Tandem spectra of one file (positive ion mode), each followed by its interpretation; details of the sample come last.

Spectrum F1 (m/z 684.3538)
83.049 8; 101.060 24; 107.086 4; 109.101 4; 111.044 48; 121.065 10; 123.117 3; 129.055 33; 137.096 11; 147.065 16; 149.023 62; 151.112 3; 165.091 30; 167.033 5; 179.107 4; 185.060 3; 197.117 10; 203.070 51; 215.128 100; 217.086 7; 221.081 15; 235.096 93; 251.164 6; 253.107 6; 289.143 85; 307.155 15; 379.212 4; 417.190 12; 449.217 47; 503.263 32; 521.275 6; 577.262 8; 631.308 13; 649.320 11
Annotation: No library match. Tentative formulas, best first: C41H50NO8+ (score 0.45, explains 94%). Small ions: 165.091 C10H13O2+, 147.065 C6H11O4+, 137.096 C9H13O+, 129.055 C6H9O3+, 121.065 C8H9O+, 111.044 C6H7O2+, 101.060 C5H9O2+, 83.049 C5H7O+. Retention 5.8 min.

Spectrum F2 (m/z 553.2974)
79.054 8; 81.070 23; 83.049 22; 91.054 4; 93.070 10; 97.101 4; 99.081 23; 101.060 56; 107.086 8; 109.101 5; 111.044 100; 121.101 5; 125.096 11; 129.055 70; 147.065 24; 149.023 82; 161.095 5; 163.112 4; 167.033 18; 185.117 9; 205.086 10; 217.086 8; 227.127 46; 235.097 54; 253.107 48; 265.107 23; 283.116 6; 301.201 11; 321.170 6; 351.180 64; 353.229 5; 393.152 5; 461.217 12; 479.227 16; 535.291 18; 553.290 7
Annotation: Ion formula probably C27H46NaO10+. Retention 5.9 min.
Assigned peaks: m/z 393.152 C18H26NaO8+ | m/z 353.229 C18H34NaO5+ | m/z 351.180 C19H27O6+ | m/z 321.170 C18H25O5+ | m/z 301.201 C16H29O5+ | m/z 283.116 C12H20NaO6+ | m/z 265.107 C14H17O5+ | m/z 253.107 C13H17O5+ | m/z 235.097 C13H15O4+ | m/z 227.127 C12H19O4+ | m/z 217.086 C13H13O3+ | m/z 205.086 C12H13O3+ | m/z 185.117 C10H17O3+ | m/z 167.033 C8H7O4+ | m/z 161.095 C11H13O+ | m/z 149.023 C8H5O3+ | m/z 147.065 C6H11O4+ | m/z 129.055 C6H9O3+ | m/z 125.096 C8H13O+ | m/z 121.101 C9H13+ | m/z 111.044 C6H7O2+ | m/z 109.101 C8H13+ | m/z 107.086 C8H11+ | m/z 101.060 C5H9O2+ | m/z 99.081 C6H11O+ | m/z 97.101 C7H13+ | m/z 93.070 C7H9+ | m/z 83.049 C5H7O+ | m/z 81.070 C6H9+ | m/z 79.054 C6H7+

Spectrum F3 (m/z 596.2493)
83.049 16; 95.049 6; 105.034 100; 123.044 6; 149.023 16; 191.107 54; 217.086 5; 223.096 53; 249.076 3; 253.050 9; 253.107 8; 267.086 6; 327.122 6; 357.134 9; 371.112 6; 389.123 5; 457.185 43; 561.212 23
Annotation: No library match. Tentative formulas, best first: C32H38NO10+ (score 0.67, explains 100%). Assuming C32H38NO10+: fragment formulas: 561.212 C32H33O9+, 457.185 C25H29O8+, 389.123 C20H21O8+, 371.112 C20H19O7+, 357.134 C20H21O6+, 327.122 C19H19O5+, 267.086 C13H15O6+, 253.107 C13H17O5+, 253.050 C15H9O4+, 223.096 C12H15O4+, 217.086 C13H13O3+, 191.107 C12H15O2+, 149.023 C8H5O3+, 123.044 C7H7O2+, 105.034 C7H5O+, 95.049 C6H7O+, 83.049 C5H7O+. Precursor loses H2O + NH3 to 561.212. Retention 6.0 min.

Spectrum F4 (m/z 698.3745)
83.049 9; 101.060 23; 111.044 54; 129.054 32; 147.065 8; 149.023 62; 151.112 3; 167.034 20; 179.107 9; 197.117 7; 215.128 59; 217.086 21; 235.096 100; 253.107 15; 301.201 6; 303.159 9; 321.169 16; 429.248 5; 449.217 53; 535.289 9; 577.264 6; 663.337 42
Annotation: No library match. Tentative formulas, best first: C35H56NO13+ (score 0.73, explains 97%). The first would be C35H52O13 as [M+NH4]+. Assuming C35H56NO13+: main product ions: 663.337 C35H51O12+, 535.289 C29H43O9+, 449.217 C24H33O8+, 429.248 C22H37O8+, 321.169 C18H25O5+, 303.159 C18H23O4+, 301.201 C16H29O5+, 253.107 C13H17O5+, 235.096 C13H15O4+, 217.086 C13H13O3+, 215.128 C11H19O4+, 197.117 C11H17O3+, 179.107 C11H15O2+, 167.034 C8H7O4+, 149.023 C8H5O3+, 147.065 C6H11O4+, 129.054 C6H9O3+, 111.044 C6H7O2+, 101.060 C5H9O2+, 83.049 C5H7O+. Precursor loses H2O + NH3 to 663.337. Retention 6.0 min.

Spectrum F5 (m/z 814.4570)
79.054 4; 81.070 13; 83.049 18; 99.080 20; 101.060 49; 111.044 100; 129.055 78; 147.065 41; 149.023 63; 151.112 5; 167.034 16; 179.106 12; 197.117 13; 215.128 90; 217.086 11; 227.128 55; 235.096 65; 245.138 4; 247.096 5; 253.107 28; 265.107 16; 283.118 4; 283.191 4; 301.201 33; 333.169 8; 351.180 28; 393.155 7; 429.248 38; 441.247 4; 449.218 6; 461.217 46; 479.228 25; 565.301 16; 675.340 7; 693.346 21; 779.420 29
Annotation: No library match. No confident formula. Precursor loses H2O + NH3 to 779.420. Small ions: 147.065 C6H11O4+, 129.055 C6H9O3+, 111.044 C6H7O2+, 101.060 C5H9O2+, 99.080 C6H11O+, 83.049 C5H7O+, 81.070 C6H9+. Retention 6.0 min.

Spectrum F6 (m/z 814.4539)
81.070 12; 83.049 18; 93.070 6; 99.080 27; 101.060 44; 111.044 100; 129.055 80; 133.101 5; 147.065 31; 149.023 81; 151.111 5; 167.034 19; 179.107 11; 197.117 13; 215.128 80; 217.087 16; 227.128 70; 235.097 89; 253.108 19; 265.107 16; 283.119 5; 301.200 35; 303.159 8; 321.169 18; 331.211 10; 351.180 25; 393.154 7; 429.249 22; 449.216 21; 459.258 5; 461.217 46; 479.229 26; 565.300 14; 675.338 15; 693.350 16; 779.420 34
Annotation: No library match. No confident formula. Small ions: 151.111 C10H15O+, 147.065 C6H11O4+, 133.101 C10H13+, 129.055 C6H9O3+, 111.044 C6H7O2+, 101.060 C5H9O2+, 99.080 C6H11O+, 93.070 C7H9+, 83.049 C5H7O+, 81.070 C6H9+. Retention 6.1 min.

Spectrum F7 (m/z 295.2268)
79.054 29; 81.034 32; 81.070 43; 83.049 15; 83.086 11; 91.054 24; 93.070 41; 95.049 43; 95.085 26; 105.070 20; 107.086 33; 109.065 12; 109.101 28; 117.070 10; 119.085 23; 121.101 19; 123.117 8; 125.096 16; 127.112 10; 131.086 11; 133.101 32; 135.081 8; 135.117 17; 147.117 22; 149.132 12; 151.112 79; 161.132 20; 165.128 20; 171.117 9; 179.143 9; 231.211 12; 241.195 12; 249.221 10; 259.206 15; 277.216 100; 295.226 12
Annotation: Ion C18H31O3+, likely [M+H]+ of C18H30O3; structure open. Class: Fatty Acyls. Retention 6.1 min.
Assigned peaks: m/z 295.226 C18H31O3+ (precursor) | m/z 277.216 C18H29O2+ (H2O lost) | m/z 259.206 C18H27O+ (2 H2O lost) | m/z 249.221 C17H29O+ (CH2O2 lost) | m/z 241.195 C18H25+ (3 H2O lost) | m/z 231.211 C17H27+ (CH2O2 + H2O lost) | m/z 179.143 C12H19O+ | m/z 165.128 C11H17O+ | m/z 161.132 C12H17+ | m/z 151.112 C10H15O+ | m/z 149.132 C11H17+ | m/z 147.117 C11H15+ | m/z 135.117 C10H15+ | m/z 135.081 C9H11O+ | m/z 133.101 C10H13+ | m/z 131.086 C10H11+ | m/z 127.112 C8H15O+ | m/z 125.096 C8H13O+ | m/z 123.117 C9H15+ | m/z 121.101 C9H13+ | m/z 119.085 C9H11+ | m/z 117.070 C9H9+ | m/z 109.101 C8H13+ | m/z 109.065 C7H9O+ | m/z 107.086 C8H11+ | m/z 105.070 C8H9+ | m/z 95.085 C7H11+ | m/z 95.049 C6H7O+ | m/z 93.070 C7H9+ | m/z 91.054 C7H7+ | m/z 83.086 C6H11+ | m/z 83.049 C5H7O+ | m/z 81.070 C6H9+ | m/z 81.034 C5H5O+ | m/z 79.054 C6H7+

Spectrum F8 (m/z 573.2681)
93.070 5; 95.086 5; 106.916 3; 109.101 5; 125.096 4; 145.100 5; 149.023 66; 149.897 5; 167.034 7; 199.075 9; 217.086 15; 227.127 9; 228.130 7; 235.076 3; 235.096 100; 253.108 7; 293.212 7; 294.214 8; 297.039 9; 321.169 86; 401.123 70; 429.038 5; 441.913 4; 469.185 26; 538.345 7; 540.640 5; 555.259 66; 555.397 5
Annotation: Ion formula probably C31H41O10+. Retention 6.1 min.
Assigned peaks: m/z 555.259 C31H39O9+ (H2O lost) | m/z 469.185 C26H29O8+ | m/z 401.123 C21H21O8+ | m/z 321.169 C18H25O5+ | m/z 297.039 C16H9O6+ | m/z 293.212 C18H29O3+ | m/z 253.108 C13H17O5+ | m/z 235.096 C13H15O4+ | m/z 227.127 C12H19O4+ | m/z 217.086 C13H13O3+ | m/z 199.075 C13H11O2+ | m/z 167.034 C8H7O4+ | m/z 149.023 C8H5O3+ | m/z 125.096 C8H13O+ | m/z 109.101 C8H13+ | m/z 95.086 C7H11+ | m/z 93.070 C7H9+

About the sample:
Species named by the depositors: Homo sapiens
MS platform: Q Exactive
Preparation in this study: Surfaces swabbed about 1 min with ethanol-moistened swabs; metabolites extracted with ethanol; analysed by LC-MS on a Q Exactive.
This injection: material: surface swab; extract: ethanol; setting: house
Data set: Homechem LCMS data
Accession: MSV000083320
